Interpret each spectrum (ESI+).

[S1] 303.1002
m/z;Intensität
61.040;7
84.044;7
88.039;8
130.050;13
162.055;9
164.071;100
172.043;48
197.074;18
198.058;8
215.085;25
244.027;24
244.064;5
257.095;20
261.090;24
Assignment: Mass differences fit C2H2O to 261.090, CH2O2 to 257.095, C3H9N to 244.027. Tentative formulas, best first: C12H19N2O5S+ 0.60. Top candidate: [M+H]+ of C12H18N2O5S. Under C12H19N2O5S+: main product ions: 261.090 C10H17N2O4S+, 257.095 C11H17N2O3S+, 244.064 C10H14NO4S+, 244.027 C9H10NO5S+, 215.085 C9H15N2O2S+, 198.058 C9H12NO2S+, 197.074 C9H13N2OS+, 172.043 C7H10NO2S+, 164.071 C9H10NO2+, 162.055 C9H8NO2+, 130.050 C5H8NO3+, 88.039 C3H6NO2+, 84.044 C4H6NO+. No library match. RT = 106 s

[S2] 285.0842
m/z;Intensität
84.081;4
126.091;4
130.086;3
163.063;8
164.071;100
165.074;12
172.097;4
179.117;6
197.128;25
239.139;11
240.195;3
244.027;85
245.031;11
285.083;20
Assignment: Best ion formula, uncertain: C13H14N2NaO4+. Another ion of the same compound would help confirm this. Some main peaks are unassigned, so the spectrum may be mixed. RT = 107 s

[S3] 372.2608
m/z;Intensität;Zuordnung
60.081;8;
76.040;13;
85.029;22;C4H5O2+
89.060;91;C4H9O2+
133.086;75;C6H13O3+
133.101;37;C10H13+
147.117;19;C11H15+
175.112;11;C12H15O+
177.112;25;C8H17O4+
193.122;11;C12H17O2+
194.081;9;
197.116;13;
327.201;100;C14H31O8+ (C2H7N lost)
328.204;14;
Assignment: Likely formula C16H34O8 ([M+NH4]+, ion C16H38NO8+). Class: Organooxygen compounds. (p = 0.82). RT = 107 s.
Candidates for C16H34O8 [M+NH4]+, with the chance of each: 30% CCOCCOCCOCCOCCOCCOCCOCCO | 5% CCC(O)COCCOCCOCCOCCOCCOCCO | 65% none of these

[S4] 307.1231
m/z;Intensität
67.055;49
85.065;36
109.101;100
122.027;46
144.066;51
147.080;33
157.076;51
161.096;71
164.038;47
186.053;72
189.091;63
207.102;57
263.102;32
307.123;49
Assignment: Small ions: 157.076 C10H9N2+, 144.066 C6H10NO3+, 85.065 C5H9O+, 67.055 C5H7+. No confident formula. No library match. RT = 107 s

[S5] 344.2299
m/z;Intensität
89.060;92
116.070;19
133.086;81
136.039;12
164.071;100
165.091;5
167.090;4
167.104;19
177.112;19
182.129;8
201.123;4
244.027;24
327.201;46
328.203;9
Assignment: Small ions: 133.086 C6H13O3+, 116.070 C5H10NO2+, 89.060 C4H9O2+. Possible markers: 133.086 (polyethylene glycol unit), 89.060 (polyethylene glycol unit). No confident formula. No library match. RT = 107 s

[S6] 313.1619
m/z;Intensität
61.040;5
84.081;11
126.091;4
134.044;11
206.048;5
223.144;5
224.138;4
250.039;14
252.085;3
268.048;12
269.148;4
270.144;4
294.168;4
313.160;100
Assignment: Small ions: 84.081 C5H10N+. Possible markers: 84.081 (lysine or pipecolate immonium). No confident formula. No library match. RT = 107 s

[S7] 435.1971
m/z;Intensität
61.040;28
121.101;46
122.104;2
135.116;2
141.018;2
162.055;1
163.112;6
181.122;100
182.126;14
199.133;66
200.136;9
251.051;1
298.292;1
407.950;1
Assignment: Tentative formulas, best first: C18H31N2O10+ 0.66. Under C18H31N2O10+: assigned ions: 199.133 C11H19O3+, 181.122 C11H17O2+, 163.112 C11H15O+, 121.101 C9H13+. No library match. RT = 108 s

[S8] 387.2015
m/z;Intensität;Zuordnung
76.040;17;
81.070;5;C6H9+
91.054;9;C7H7+
95.086;9;C7H11+
99.081;5;C6H11O+
119.086;51;C9H11+
120.089;5;
133.101;60;C10H13+
134.105;7;
135.117;12;C10H15+
175.148;100;C13H19+
176.152;16;
193.159;16;C13H21O+
194.081;11;
Assignment: Likely formula C19H30O8 ([M+H]+, ion C19H31O8+). (p = 0.82). RT = 108 s

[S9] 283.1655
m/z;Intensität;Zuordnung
61.040;10;
82.065;31;C5H8N+
84.081;40;C5H10N+
114.066;11;
126.091;23;C7H12NO+
141.091;10;C8H13O2+
162.055;79;
178.123;100;C11H16NO+
179.126;7;
195.149;33;C11H19N2O+ (C3H4O3 lost)
237.160;37;C13H21N2O2+ (CH2O2 lost)
242.013;40;
265.156;8;C14H21N2O3+ (H2O lost)
283.164;39;C14H23N2O4+ (precursor)
Assignment: Best ion formula, uncertain: C14H23N2O4+. (p = 0.60). RT = 108 s

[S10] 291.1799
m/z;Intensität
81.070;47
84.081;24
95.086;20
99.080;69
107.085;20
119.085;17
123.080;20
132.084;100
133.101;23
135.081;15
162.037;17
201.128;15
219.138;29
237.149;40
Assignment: Mass differences fit 3 H2O to 237.149. Small ions: 99.080 C6H11O+, 95.086 C7H11+, 84.081 C5H10N+, 81.070 C6H9+. Possible markers: 84.081 (lysine or pipecolate immonium). No confident formula. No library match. RT = 109 s

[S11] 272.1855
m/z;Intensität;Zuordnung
58.066;67;C3H8N+
81.070;35;C6H9+
84.081;29;C5H10N+
99.044;7;C5H7O2+
99.080;41;C6H11O+
123.117;21;C9H15+
126.091;74;C7H12NO+
130.050;24;C5H8NO3+
143.016;21;
177.091;14;C11H13O2+ (C3H13NO2 lost)
213.123;11;
231.134;13;
237.148;10;C14H21O3+ (H2O + NH3 lost)
272.185;100;C14H26NO4+ (precursor)
Assignment: Likely formula C14H25NO4 ([M+H]+, ion C14H26NO4+). A better scan would help confirm this. (p = 0.87). RT = 109 s.
Candidates for C14H25NO4 [M+H]+, with the chance of each: 20% COC(=O)CCC(=O)OC1CC(C)(C)NC(C)(C)C1 | 18% CC1(C)CC(OC(=O)CCCC(=O)O)CC(C)(C)N1 | 4% CC(CC(=O)OC1CC(C)(C)NC(C)(C)C1)C(=O)O | 58% none of these

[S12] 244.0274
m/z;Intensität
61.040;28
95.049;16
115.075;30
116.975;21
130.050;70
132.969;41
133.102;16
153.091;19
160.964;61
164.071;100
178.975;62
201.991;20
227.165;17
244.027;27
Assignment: Mass differences fit SO3 to 164.071. Small ions: 130.050 C5H8NO3+, 95.049 C6H7O+. No confident formula. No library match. RT = 110 s

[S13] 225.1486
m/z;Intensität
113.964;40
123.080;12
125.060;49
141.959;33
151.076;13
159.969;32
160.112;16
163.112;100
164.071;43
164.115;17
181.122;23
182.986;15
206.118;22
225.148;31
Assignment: Likely formula C13H20O3 ([M+H]+, ion C13H21O3+). RT = 110 s

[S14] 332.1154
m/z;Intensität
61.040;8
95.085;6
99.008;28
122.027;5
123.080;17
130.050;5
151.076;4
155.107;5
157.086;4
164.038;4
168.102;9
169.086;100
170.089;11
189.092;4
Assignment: Small ions: 123.080 C8H11O+, 99.008 C4H3O3+, 95.085 C7H11+. Tentative formulas, best first: C14H22NO6S+ 0.12. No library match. RT = 110 s

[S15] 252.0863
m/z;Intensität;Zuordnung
81.070;5;C6H9+
84.045;9;C4H6NO+
91.054;6;C7H7+
102.055;5;C4H8NO2+
105.034;100;C7H5O+ benzoyl
105.070;12;C8H9+
106.037;9;
130.050;12;C5H8NO3+
133.101;6;C10H13+
146.060;13;C9H8NO+
177.102;7;
192.065;15;C10H10NO3+ (C2H4O2 lost)
234.058;7;
234.148;16;
Assignment: [M+H]+ of C12H13NO5, probably 2-(phenylcarbonylamino)pentanedioic acid, O=C(O)CCC(NC(=O)c1ccccc1)C(=O)O. (p = 0.74). RT = 110 s.
Candidates for C12H13NO5 [M+H]+, with the chance of each: 74% 2-(phenylcarbonylamino)pentanedioic acid, O=C(O)CCC(NC(=O)c1ccccc1)C(=O)O | 26% none of these

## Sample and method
Organism: Rattus norvegicus
Acquired on: Q Exactive
Preparation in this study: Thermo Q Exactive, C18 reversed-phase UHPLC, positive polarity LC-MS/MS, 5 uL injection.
Method: C18 RP-UHPLC, Q Exactive, positive mode
Material: urine
Keywords: Urine, Plasma, metabolomics
MassIVE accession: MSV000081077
